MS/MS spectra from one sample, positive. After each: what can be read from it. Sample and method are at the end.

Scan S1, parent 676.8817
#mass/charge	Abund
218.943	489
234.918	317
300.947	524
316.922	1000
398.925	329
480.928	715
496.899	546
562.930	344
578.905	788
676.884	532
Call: Reads as inorganic or metal-containing ion. Retention 0.4 min.

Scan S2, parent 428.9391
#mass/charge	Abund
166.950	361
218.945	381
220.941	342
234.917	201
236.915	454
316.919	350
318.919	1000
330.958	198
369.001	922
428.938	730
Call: Reads as inorganic or metal-containing ion. Retention 0.5 min.

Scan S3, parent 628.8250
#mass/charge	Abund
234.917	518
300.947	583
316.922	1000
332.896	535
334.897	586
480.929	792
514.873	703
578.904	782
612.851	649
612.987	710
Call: Reads as inorganic or metal-containing ion. Retention 0.5 min.

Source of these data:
Sample origin: Mus musculus
Run details: time: 10.3 months of age; treatment: western diet (maternal); method: QTOF positive mode; material: plasma
Project: Metabolomics Workbench ST000779 - GNPS - Lipidomics pilot project for mice exposure to bisphenol A and high fat diets
